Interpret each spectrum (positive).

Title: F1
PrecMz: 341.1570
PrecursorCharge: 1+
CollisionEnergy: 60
  m/z 341.1577, y 59, assignment C15H26NaO7+ (precursor)
  m/z 323.1476, y 6, assignment C15H24NaO6+
  m/z 311.1109, y 5, assignment C13H20NaO7+
  m/z 309.1310, y 6, assignment C14H22NaO6+
  m/z 253.1427, y 16, assignment C14H21O4+
  m/z 209.0787, y 100, assignment C9H14NaO4+
  m/z 197.0795, y 11, assignment C8H14NaO4+
  m/z 183.0629, y 35, assignment C7H12NaO4+
  m/z 181.0836, y 47, assignment C8H14NaO3+
  m/z 166.0613, y 4
  m/z 138.0656, y 4
  m/z 123.0422, y 11, assignment C5H8NaO2+
  m/z 97.0649, y 4
  m/z 91.0543, y 3
//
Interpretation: Likely formula C15H26O7 ([M+Na]+, ion C15H26NaO7+). Estimated probability 0.76. RT = 308 s

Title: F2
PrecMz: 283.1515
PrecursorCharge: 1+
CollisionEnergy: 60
  m/z 283.1521, y 100, assignment C13H24NaO5+ (precursor)
  m/z 265.1410, y 9, assignment C13H22NaO4+
  m/z 195.1359, y 19, assignment C10H20NaO2+
  m/z 177.1254, y 5, assignment C10H18NaO+
  m/z 167.0684, y 5, assignment C7H12NaO3+
  m/z 139.0732, y 17, assignment C6H12NaO2+
  m/z 111.0055, y 7, assignment C3H4NaO3+
  m/z 98.9754, y 5
  m/z 95.0855, y 4, assignment C7H11+
  m/z 69.0700, y 6, assignment C5H9+
  m/z 67.0541, y 4, assignment C5H7+
  m/z 57.0700, y 5, assignment C4H9+
  m/z 56.9650, y 6
  m/z 55.0545, y 6, assignment C4H7+
//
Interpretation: Likely formula C13H24O5 ([M+Na]+, ion C13H24NaO5+). Estimated probability 0.75. RT = 308 s

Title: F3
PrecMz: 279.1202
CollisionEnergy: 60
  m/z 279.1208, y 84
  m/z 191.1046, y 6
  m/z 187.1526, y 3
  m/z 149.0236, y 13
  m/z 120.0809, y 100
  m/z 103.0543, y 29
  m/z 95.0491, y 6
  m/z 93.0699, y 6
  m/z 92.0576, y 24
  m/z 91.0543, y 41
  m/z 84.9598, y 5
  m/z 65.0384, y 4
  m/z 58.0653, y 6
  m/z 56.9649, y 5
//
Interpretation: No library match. No confident formula. Fragments with one fitting formula: 120.0809 C8H10N+, 103.0543 C8H7+, 95.0491 C6H7O+, 93.0699 C7H9+, 91.0543 C7H7+, 58.0653 C3H8N+. RT = 309 s

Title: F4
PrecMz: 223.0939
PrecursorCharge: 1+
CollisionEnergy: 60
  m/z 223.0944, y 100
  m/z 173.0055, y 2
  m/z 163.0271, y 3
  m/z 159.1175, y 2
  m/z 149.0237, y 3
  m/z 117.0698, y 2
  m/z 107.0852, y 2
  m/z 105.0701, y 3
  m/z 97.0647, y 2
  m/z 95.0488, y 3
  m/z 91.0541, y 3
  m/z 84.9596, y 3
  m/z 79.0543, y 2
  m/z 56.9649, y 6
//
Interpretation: Ion formula C10H16NaO4+; adduct and structure open. Another ion of the same compound would help confirm this. RT = 309 s

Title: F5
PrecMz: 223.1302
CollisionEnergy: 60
  m/z 223.1308, y 100, assignment C11H20NaO3+ (precursor)
  m/z 184.1268, y 15
  m/z 177.1272, y 19
  m/z 163.0740, y 41, assignment C8H12NaO2+
  m/z 149.0241, y 21
  m/z 141.1717, y 16
  m/z 123.0806, y 18, assignment C8H11O+
  m/z 107.0860, y 15, assignment C8H11+
  m/z 95.0495, y 16, assignment C6H7O+
  m/z 93.0700, y 29, assignment C7H9+
  m/z 79.0542, y 17, assignment C6H7+
  m/z 69.0336, y 19, assignment C4H5O+
  m/z 67.0542, y 17, assignment C5H7+
  m/z 56.9649, y 56
//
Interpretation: Best ion formula, uncertain: C11H20NaO3+. This scan alone may not settle the call. Estimated probability 0.79. The spectrum may be mixed. RT = 312 s

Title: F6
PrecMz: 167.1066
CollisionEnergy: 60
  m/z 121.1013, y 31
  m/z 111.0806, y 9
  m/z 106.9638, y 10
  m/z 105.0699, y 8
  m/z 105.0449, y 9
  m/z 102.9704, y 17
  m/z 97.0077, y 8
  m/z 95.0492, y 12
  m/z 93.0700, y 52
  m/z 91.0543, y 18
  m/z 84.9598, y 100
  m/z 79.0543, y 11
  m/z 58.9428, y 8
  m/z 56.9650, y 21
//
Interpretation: Best ion formula, uncertain: C10H15O2+. The call may need more than this one scan. Some main peaks are unassigned, so the spectrum may be mixed. The spectrum may be mixed. RT = 313 s

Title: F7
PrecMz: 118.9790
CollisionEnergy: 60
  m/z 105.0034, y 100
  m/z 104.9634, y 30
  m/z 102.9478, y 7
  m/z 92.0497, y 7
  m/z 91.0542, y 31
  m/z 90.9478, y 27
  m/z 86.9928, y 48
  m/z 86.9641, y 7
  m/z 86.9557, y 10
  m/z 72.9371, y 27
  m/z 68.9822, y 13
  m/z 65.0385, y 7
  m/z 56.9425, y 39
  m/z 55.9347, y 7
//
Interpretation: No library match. No confident formula. Neutral losses: C2H4 to 90.9478, C2H6O to 72.9371. RT = 313 s

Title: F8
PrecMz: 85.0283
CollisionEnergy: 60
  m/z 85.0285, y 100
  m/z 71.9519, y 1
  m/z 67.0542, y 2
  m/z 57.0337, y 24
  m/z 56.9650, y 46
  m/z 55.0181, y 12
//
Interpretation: Ion formula C4H5O2+; adduct and structure open. RT = 315 s

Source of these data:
Organism or sample type: Cormus domestica
Acquired on: Thermo Q Exactive Orbitrap
Study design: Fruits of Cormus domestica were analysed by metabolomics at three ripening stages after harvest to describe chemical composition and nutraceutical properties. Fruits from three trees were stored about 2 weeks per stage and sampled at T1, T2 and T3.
Sample: extract: ethanol:water 4:1; material: fruit; method: positive mode, data-dependent top5 MS2; time: T3 (ripening stage 3); chromatography: Reversed phase; ACQUITY UPLC BEH C18 (100 x 2.1mm,1.7um)
Project: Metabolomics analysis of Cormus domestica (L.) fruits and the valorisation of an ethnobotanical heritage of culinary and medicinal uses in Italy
